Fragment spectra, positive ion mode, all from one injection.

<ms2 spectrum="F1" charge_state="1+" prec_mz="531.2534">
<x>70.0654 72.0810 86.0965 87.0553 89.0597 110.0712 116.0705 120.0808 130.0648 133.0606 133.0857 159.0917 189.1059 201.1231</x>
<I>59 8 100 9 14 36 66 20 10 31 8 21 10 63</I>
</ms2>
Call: Low-mass fragments fit 159.0917 C10H11N2+, 130.0648 C9H8N+, 116.0705 C5H10NO2+, 89.0597 C4H9O2+, 87.0553 C3H7N2O+, 86.0965 C5H12N+, 72.0810 C4H10N+, 70.0654 C4H8N+. It comes off at 187 s.

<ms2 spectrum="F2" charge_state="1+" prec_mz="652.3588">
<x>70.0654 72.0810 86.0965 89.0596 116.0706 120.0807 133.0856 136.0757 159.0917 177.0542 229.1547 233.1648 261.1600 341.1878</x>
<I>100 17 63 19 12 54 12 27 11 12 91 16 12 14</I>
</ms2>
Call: Low-mass fragments fit 159.0917 C10H11N2+, 136.0757 C8H10NO+, 116.0706 C5H10NO2+, 89.0596 C4H9O2+, 86.0965 C5H12N+, 72.0810 C4H10N+, 70.0654 C4H8N+. It comes off at 190 s.

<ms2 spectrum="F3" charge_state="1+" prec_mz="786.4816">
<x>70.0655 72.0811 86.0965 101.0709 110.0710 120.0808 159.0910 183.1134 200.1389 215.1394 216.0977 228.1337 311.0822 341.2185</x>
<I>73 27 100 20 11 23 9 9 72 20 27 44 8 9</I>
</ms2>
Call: Low-mass fragments fit 159.0910 C10H11N2+, 110.0710 C5H8N3+, 101.0709 C4H9N2O+, 86.0965 C5H12N+, 72.0811 C4H10N+, 70.0655 C4H8N+. It comes off at 184 s.

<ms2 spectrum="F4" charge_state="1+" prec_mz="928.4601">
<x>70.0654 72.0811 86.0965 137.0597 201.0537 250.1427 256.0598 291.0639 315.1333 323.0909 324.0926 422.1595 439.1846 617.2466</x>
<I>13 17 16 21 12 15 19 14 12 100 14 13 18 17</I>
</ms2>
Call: Low-mass fragments fit 86.0965 C5H12N+, 72.0811 C4H10N+, 70.0654 C4H8N+. It comes off at 202 s.

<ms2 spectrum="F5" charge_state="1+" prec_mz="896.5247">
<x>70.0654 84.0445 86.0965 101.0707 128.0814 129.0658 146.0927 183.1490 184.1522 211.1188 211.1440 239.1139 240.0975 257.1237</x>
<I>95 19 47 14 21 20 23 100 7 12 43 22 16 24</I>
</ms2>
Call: Low-mass fragments fit 129.0658 C5H9N2O2+, 128.0814 C5H10N3O+, 101.0707 C4H9N2O+, 86.0965 C5H12N+, 84.0445 C4H6NO+, 70.0654 C4H8N+. It comes off at 161 s.

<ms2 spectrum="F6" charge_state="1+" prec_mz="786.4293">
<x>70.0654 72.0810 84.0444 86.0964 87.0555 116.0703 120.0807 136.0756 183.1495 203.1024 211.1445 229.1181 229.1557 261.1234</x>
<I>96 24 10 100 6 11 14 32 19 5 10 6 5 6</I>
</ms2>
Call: Low-mass fragments fit 116.0703 C5H10NO2+, 87.0555 C3H7N2O+, 86.0964 C5H12N+, 84.0444 C4H6NO+, 72.0810 C4H10N+, 70.0654 C4H8N+. It comes off at 157 s.

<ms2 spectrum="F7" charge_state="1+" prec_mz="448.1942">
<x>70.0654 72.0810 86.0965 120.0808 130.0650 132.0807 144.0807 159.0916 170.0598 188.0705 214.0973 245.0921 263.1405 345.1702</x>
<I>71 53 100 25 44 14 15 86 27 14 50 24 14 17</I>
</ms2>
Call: Low-mass fragments fit 159.0916 C10H11N2+, 144.0807 C10H10N+, 132.0807 C9H10N+, 130.0650 C9H8N+, 86.0965 C5H12N+, 72.0810 C4H10N+, 70.0654 C4H8N+. It comes off at 156 s.

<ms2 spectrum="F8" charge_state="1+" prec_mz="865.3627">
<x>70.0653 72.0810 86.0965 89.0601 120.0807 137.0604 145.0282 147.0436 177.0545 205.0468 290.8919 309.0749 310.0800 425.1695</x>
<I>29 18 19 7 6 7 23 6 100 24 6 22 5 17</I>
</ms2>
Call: Low-mass fragments fit 137.0604 C8H9O2+, 89.0601 C4H9O2+, 86.0965 C5H12N+, 72.0810 C4H10N+, 70.0653 C4H8N+. It comes off at 203 s.

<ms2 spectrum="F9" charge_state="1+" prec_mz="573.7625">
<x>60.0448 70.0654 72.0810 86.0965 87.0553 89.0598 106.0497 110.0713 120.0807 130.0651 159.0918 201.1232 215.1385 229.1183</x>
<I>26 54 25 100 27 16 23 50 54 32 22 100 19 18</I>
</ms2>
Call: Low-mass fragments fit 159.0918 C10H11N2+, 130.0651 C9H8N+, 106.0497 C3H8NO3+, 89.0598 C4H9O2+, 87.0553 C3H7N2O+, 86.0965 C5H12N+, 72.0810 C4H10N+, 70.0654 C4H8N+, 60.0448 C2H6NO+. It comes off at 188 s.

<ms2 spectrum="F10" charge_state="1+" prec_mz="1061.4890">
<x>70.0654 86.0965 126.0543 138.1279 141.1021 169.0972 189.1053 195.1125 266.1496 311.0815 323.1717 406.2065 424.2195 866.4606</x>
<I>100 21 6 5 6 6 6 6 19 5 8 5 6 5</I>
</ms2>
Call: Low-mass fragments fit 138.1279 C9H16N+, 86.0965 C5H12N+, 70.0654 C4H8N+. It comes off at 184 s.

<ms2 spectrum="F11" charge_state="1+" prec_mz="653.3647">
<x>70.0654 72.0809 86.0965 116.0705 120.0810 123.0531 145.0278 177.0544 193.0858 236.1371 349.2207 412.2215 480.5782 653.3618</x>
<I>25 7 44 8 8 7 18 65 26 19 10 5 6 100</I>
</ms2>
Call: Low-mass fragments fit 116.0705 C5H10NO2+, 86.0965 C5H12N+, 72.0809 C4H10N+, 70.0654 C4H8N+. It comes off at 208 s.

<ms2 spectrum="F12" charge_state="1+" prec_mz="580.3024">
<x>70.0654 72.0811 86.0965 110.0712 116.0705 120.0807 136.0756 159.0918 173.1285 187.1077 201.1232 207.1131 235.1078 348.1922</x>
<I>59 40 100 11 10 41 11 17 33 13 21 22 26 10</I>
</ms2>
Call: Low-mass fragments fit 159.0918 C10H11N2+, 116.0705 C5H10NO2+, 86.0965 C5H12N+, 72.0811 C4H10N+, 70.0654 C4H8N+. It comes off at 162 s.

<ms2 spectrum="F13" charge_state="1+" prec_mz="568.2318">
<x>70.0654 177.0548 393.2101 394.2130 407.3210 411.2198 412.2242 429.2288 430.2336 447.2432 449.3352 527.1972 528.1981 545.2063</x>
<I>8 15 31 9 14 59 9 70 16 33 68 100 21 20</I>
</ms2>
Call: Low-mass fragments fit 70.0654 C4H8N+. It comes off at 246 s.

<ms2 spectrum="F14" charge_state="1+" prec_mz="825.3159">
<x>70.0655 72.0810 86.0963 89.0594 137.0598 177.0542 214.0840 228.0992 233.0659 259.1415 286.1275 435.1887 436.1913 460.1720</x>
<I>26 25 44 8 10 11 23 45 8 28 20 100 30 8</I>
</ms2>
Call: Low-mass fragments fit 89.0594 C4H9O2+, 86.0963 C5H12N+, 72.0810 C4H10N+, 70.0655 C4H8N+. It comes off at 205 s.

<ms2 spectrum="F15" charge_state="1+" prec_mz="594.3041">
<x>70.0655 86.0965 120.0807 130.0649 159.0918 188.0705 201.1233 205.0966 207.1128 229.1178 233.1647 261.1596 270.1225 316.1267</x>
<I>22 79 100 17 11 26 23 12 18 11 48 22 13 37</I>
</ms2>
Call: Low-mass fragments fit 159.0918 C10H11N2+, 130.0649 C9H8N+, 86.0965 C5H12N+, 70.0655 C4H8N+. It comes off at 184 s.

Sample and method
Organism: Mus musculus
Instrument: Q Exactive
Strain: C57BL/6N
Material: feces
Method: C18 UHPLC, Q Exactive, positive mode
Data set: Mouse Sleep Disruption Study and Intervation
Keywords: Sleep Disruption
Repository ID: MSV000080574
